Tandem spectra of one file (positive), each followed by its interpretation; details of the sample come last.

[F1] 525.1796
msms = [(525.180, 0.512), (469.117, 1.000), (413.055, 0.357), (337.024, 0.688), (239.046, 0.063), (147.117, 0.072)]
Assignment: Tentative composition C25H35O8P2+. Retention 317 s.
Peak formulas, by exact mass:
  147.117 = C11H15+
  239.046 = C11H12O4P+
  337.024 = C11H15O8P2+
  413.055 = C17H19O8P2+
  469.117 = C21H27O8P2+ (C4H8 lost)
  525.180 = precursor
Structure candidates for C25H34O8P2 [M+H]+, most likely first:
  CC(C)(C)c1ccc(OP2(=O)OCC3(COP(=O)(Oc4ccccc4)OC3)CO2)c(C(C)(C)C)c1 (in silico): 0.13
  something else: 0.87

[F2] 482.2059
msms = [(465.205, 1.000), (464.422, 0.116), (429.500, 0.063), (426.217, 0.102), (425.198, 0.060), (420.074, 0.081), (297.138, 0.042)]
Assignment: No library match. Ranked ion formulas (unconfirmed): C29H28N3O4+ (score 0.08, explains 42%). Retention 272 s.

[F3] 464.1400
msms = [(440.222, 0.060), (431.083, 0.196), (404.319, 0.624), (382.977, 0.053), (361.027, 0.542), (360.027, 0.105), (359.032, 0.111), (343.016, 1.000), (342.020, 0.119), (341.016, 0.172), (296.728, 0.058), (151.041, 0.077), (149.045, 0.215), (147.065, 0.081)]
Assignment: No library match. No formula scored well. Fragments with one fitting formula: 149.045 C5H9O5+, 147.065 C6H11O4+. Retention 980 s.

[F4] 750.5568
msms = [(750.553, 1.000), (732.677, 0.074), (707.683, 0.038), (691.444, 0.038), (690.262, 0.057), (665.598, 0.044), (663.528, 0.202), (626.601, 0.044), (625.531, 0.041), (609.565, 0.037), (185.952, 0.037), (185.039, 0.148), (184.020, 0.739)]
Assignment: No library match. Ranked ion formulas (unconfirmed): C40H82NO7P2+ (score 0.16, explains 51%). Retention 1260 s.

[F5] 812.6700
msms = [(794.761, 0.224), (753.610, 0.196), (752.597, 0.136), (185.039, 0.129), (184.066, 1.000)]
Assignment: Tentative composition C47H92N2O6P+. The selected precursor is its M+1 isotope peak. Retention 1323 s.

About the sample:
Species: Homo sapiens
MS platform: LTQ Velos ETD
Method: LC-MS/MS lipidomics, positive mode
Clinical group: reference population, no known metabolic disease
Material: cerebrospinal fluid
Project: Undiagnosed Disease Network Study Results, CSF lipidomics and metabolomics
